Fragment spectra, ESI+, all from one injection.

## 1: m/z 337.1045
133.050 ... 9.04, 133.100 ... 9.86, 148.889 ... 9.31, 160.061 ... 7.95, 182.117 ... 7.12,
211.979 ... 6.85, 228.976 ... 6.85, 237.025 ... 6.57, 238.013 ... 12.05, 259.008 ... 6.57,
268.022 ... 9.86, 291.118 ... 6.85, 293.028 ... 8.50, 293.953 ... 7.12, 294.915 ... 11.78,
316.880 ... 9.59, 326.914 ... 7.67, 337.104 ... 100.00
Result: Ion formula C18H18NaO5+; adduct and structure open. This ion alone may not settle the call. Observed at 39 s.

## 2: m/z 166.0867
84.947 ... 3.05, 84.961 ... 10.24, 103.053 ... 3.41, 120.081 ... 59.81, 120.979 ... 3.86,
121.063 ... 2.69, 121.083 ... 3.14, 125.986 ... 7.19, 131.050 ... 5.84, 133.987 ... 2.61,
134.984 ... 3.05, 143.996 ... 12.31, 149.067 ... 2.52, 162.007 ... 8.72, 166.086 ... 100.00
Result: Best structure, with high confidence: Phenylalanine, NC(Cc1ccccc1)C(=O)O (C9H11NO2, [M+H]+). Likely class: Carboxylic acids and derivatives. This scan alone may not settle the call. Observed at 42 s.
Candidates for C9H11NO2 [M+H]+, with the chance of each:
  Phenylalanine, NC(Cc1ccccc1)C(=O)O, p=0.92
  not listed, p=0.08
Annotated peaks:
  103.053 C8H7+ (loss of CH5NO2)
  120.081 C8H10N+ phenylalanine immonium
  131.050 C9H7O+ (loss of H2O + NH3)
  166.086 C9H12NO2+ (precursor)

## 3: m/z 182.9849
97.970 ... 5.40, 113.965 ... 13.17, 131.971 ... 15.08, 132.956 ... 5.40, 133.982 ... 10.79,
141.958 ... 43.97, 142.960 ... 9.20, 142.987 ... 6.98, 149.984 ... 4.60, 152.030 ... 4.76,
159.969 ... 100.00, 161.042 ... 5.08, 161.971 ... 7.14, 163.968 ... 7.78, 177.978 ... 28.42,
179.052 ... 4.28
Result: Likely inorganic or metal-containing ion. Observed at 52 s.

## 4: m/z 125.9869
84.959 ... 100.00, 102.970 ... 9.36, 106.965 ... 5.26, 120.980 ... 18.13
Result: Likely calcium adduct ion: CaC3H4NO2+. Observed at 59 s.

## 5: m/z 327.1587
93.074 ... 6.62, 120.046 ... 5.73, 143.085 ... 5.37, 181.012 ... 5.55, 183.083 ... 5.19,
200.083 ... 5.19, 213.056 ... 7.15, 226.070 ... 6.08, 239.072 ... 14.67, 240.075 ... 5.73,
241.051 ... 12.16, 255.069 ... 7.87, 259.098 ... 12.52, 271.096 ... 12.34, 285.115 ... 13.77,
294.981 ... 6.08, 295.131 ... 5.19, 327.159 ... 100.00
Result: C20H23O4+; most likely C20H22O4 as [M+H]+. No structure assigned. Observed at 61 s.

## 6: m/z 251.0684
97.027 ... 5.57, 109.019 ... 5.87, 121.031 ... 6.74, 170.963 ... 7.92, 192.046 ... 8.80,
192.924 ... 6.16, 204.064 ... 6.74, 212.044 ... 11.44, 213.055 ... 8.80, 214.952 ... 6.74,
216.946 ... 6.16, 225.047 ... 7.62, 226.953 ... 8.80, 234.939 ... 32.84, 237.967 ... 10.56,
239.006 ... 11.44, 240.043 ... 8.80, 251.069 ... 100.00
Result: Ion formula C14H12NaO3+; adduct and structure open. This ion alone may not settle the call. Observed at 61 s.

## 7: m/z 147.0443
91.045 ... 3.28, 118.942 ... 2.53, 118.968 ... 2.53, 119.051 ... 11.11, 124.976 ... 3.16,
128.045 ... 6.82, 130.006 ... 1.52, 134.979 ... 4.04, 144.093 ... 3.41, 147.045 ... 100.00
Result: Ion formula C9H7O2+; adduct and structure open. This scan alone may not settle the call. Observed at 67 s.

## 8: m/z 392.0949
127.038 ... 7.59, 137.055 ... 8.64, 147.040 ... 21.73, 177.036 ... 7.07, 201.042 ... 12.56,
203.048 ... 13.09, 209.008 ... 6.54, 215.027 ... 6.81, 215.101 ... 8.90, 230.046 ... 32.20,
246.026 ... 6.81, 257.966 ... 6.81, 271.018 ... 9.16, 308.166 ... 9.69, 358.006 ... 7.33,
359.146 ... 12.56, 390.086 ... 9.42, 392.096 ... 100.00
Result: Ion formula C16H19NNaO9+; adduct and structure open. This scan alone may not settle the call. Observed at 67 s.

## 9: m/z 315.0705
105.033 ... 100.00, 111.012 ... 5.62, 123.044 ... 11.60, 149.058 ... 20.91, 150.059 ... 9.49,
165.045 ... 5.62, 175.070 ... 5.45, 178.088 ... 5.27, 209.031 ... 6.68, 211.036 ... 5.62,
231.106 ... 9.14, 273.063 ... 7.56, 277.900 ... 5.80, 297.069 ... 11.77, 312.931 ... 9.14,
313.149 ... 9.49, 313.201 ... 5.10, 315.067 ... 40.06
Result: C14H11N4O5+; most likely C14H10N4O5 as [M+H]+. No structure assigned. This scan alone may not settle the call. Observed at 69 s.
Annotated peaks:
  105.033 C7H5O+
  123.044 C7H7O2+
  209.031 C7H5N4O4+
  211.036 C8H7N2O5+

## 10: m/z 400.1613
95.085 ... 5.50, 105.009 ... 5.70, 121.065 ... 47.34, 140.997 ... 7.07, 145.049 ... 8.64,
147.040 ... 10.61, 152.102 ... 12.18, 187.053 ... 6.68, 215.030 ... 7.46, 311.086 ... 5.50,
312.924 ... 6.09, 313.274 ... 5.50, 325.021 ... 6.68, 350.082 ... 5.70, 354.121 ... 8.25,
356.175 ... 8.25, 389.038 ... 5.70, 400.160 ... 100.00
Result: Ion formula C18H26NO9+; adduct and structure open. This scan alone may not settle the call. Observed at 69 s.

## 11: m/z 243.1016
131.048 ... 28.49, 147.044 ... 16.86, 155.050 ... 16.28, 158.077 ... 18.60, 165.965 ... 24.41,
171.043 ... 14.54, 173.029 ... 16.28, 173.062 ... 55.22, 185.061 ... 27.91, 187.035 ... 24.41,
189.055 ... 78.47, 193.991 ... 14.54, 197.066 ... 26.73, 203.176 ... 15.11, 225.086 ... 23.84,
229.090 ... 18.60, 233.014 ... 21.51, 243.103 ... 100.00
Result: Ion formula C15H15O3+; adduct and structure open. Observed at 71 s.

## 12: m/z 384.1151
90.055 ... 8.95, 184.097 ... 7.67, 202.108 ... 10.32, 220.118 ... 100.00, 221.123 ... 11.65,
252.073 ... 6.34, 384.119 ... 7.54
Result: [M+H]+ of C14H17N5O8, probably S-N6-succinyladenosine, O=C(O)CC(Nc1ncnc2c1ncn2C1OC(CO)C(O)C1O)C(=O)O. Observed at 74 s.
Candidates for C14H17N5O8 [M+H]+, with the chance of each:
  S-N6-succinyladenosine, O=C(O)CC(Nc1ncnc2c1ncn2C1OC(CO)C(O)C1O)C(=O)O, p=0.71
  not listed, p=0.29
Annotated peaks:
  90.055 C3H8NO2+
  184.097 C9H14NO3+
  252.073 C9H10N5O4+ (*n1cnc2c(NC(CC(=O)O)C(=O)O)ncnc21)

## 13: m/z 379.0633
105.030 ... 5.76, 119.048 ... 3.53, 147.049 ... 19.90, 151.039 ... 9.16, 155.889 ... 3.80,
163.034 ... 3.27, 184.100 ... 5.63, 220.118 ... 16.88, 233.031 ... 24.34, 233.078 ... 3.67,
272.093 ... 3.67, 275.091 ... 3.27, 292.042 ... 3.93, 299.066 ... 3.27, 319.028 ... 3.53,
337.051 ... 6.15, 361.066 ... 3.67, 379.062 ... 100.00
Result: Ion formula probably C15H16NaO10+. This scan alone may not settle the call. Observed at 76 s.

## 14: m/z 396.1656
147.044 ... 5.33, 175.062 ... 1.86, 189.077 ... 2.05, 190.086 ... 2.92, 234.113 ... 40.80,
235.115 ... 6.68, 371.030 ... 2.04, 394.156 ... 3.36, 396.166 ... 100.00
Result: C19H26NO8+; most likely C19H25NO8 as [M+H]+. No structure assigned. Observed at 78 s.
Candidates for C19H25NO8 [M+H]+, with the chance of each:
  CC(O)Cc1cc(=O)c2cc(OC3OC(CO)C(O)C(O)C3O)ccc2n1C (in silico), p=0.12
  not listed, p=0.88
Annotated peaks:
  147.044 C9H7O2+
  189.077 C8H13O5+
  190.086 C11H12NO2+
  234.113 C13H16NO3+
  396.166 C19H26NO8+ (precursor)

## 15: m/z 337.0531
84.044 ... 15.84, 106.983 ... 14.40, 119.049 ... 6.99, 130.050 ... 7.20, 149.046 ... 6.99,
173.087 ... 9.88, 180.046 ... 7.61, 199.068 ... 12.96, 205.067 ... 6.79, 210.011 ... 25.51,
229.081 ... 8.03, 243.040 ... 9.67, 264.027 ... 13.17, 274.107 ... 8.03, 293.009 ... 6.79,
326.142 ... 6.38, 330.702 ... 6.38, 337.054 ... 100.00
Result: Ion formula C13H14NaO9+; adduct and structure open. This ion alone may not settle the call. Observed at 78 s.

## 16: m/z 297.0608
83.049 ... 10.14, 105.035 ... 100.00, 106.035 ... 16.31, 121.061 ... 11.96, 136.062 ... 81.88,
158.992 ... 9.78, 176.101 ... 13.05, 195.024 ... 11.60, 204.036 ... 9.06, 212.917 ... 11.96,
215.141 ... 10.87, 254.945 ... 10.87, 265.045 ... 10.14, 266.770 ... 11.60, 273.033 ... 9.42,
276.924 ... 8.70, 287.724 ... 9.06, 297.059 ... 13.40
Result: Ion formula probably C13H13O8+. This scan alone may not settle the call. Much of the strong signal is not assigned to this ion. Observed at 81 s.

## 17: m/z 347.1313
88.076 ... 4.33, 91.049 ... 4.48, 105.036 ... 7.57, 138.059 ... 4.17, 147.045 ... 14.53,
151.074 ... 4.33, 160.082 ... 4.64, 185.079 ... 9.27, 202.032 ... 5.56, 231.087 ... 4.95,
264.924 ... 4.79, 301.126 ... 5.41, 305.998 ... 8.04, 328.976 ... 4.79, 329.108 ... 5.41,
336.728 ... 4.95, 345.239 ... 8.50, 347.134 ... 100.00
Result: Ion formula probably C15H23O9+. This scan alone may not settle the call. Observed at 82 s.

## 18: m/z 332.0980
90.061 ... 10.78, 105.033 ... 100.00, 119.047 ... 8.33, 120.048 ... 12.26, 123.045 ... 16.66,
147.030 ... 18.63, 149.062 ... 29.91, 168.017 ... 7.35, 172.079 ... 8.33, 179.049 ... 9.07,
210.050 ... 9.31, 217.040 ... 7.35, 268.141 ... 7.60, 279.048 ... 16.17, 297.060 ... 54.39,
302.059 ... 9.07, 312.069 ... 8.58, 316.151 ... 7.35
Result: C13H18NO9+; most likely C13H14O9 as [M+NH4]+. No structure assigned. This scan alone may not settle the call. Observed at 82 s.
Candidates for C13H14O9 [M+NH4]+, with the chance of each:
  2-benzoyloxy-3,4,5-trihydroxyhexanedioic acid, O=C(OC(C(=O)O)C(O)C(O)C(O)C(=O)O)c1ccccc1, p=0.45
  O=C(OC(C(O)C(=O)O)C(O)C(O)C(=O)O)c1ccccc1 (in silico), p=0.04
  not listed, p=0.51
Annotated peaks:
  105.033 C7H5O+
  123.045 C7H7O2+
  147.030 C5H7O5+
  279.048 C13H11O7+ (loss of 2 H2O + NH3)
  297.060 C13H13O8+ (loss of H2O + NH3)

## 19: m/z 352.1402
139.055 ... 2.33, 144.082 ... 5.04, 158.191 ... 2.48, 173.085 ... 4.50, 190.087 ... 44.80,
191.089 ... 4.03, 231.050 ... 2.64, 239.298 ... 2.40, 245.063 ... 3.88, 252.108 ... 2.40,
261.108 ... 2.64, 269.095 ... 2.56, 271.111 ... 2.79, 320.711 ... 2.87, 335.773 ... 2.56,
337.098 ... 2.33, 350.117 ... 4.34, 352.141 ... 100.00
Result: C17H22NO7+; most likely C17H21NO7 as [M+H]+. No structure assigned. This scan alone may not settle the call. Observed at 87 s.
Candidates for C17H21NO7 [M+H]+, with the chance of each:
  Cn1c(=O)cc(COC2OC(CO)C(O)C(O)C2O)c2ccccc21 (in silico), p=0.07
  Cn1c(COC2OC(CO)C(O)C(O)C2O)cc(=O)c2ccccc21 (in silico), p=0.06
  not listed, p=0.87
Annotated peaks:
  139.055 C11H7+
  144.082 C10H10N+
  190.087 C11H12NO2+
  231.050 C9H11O7+
  252.108 C9H18NO7+
  352.141 C17H22NO7+ (precursor)

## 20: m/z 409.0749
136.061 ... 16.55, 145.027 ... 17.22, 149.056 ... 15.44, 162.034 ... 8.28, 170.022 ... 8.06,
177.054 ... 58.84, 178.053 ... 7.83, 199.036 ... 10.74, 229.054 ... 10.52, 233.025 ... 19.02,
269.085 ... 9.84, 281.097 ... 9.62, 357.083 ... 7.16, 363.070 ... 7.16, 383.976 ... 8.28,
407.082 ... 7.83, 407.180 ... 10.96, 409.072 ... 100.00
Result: C16H18NaO11+; most likely C16H18O11 as [M+Na]+. No structure assigned. This scan alone may not settle the call. Observed at 89 s.
Candidates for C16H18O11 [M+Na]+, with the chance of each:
  O-Feruloylgalactaric acid, COc1cc(C=CC(=O)OC(C(=O)O)C(O)C(O)C(O)C(=O)O)ccc1O, p=0.11
  not listed, p=0.89
Annotated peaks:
  145.027 C9H5O2+
  149.056 C7H10NaO2+
  177.054 C10H9O3+
  199.036 C10H8NaO3+
  229.054 C6H13O9+
  357.083 C15H17O10+ (loss of CHNaO)
  363.070 C15H16NaO9+ (loss of CH2O2)
  409.072 C16H18NaO11+ (precursor)

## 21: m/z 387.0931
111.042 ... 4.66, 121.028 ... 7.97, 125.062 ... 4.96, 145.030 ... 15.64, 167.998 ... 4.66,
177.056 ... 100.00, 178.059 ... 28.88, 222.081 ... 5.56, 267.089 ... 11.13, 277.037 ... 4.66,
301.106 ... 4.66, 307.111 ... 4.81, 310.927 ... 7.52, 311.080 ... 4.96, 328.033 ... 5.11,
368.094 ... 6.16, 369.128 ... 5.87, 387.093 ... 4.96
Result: C16H19O11+; most likely C16H18O11 as [M+H]+. No structure assigned. This scan alone may not settle the call. Observed at 89 s.
Candidates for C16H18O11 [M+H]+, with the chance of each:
  O-Feruloylgalactaric acid, COc1cc(C=CC(=O)OC(C(=O)O)C(O)C(O)C(O)C(=O)O)ccc1O, p=0.26
  not listed, p=0.74
Annotated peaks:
  121.028 C7H5O2+
  177.056 C10H9O3+
  387.093 C16H19O11+ (precursor)

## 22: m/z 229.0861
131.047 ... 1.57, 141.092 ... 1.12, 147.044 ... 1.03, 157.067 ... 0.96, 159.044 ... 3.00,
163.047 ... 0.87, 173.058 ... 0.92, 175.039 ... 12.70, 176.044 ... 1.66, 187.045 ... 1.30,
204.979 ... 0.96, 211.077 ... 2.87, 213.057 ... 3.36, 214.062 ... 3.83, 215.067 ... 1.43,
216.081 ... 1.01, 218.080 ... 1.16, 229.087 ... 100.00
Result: Ion formula C14H13O3+; adduct and structure open. Likely class: Coumarins and derivatives. Observed at 90 s.
Candidates, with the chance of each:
  Marmesin, CC(C)(O)C1Cc2cc3ccc(=O)oc3cc2O1 as [M+H-H2O]+, p=0.30
  Aegelinol, CC1(C)Oc2cc3oc(=O)ccc3cc2CC1O as [M+H-H2O]+, p=0.06
  2-prop-1-en-2-yl-2,3-dihydrofuro[2,3-g]chromen-6-one, C=C(C)C1Cc2cc3oc(=O)ccc3cc2O1 as [M+H]+, p=0.04
  not listed, p=0.60
Annotated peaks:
  147.044 C9H7O2+ (loss of C5H6O)
  159.044 C10H7O2+ (loss of C4H6O)
  175.039 C10H7O3+ (loss of C4H6)
  229.087 C14H13O3+ (precursor)

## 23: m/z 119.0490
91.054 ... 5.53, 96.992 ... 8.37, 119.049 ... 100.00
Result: Ion formula C8H7O+; adduct and structure open. This scan alone may not settle the call. Observed at 91 s.

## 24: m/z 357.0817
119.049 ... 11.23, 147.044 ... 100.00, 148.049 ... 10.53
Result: Tentatively Coumaroyl + C6H9O8, O=C(C=Cc1ccc(O)cc1)OC(C(=O)O)C(O)C(O)C(O)C(=O)O or a related isomer (C15H16O10, [M+H]+). This ion alone may not settle the call. Observed at 93 s.
Annotated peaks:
  119.049 C8H7O+
  147.044 C9H7O2+

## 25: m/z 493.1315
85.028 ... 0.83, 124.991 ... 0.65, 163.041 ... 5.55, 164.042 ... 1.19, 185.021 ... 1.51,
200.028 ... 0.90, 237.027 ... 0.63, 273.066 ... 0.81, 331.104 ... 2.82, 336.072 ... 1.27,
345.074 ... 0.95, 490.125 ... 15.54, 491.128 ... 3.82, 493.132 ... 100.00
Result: Ion formula C21H26NaO12+; adduct and structure open. Observed at 94 s.

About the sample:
Sample origin: Citrus sinensis
MS platform: maXis 4G
Study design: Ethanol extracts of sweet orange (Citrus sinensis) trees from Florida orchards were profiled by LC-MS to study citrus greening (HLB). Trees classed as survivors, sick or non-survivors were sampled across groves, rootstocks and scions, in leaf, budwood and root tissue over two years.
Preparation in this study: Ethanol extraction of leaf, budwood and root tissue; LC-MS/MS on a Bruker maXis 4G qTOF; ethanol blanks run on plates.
Disease rating: 4.5
Material: Roots
Strain: Parson Brown scion
Genotype: rootstock Sour Orange
Extract: ethanol
Health: Sick
Setting: orchard grove
Dataset: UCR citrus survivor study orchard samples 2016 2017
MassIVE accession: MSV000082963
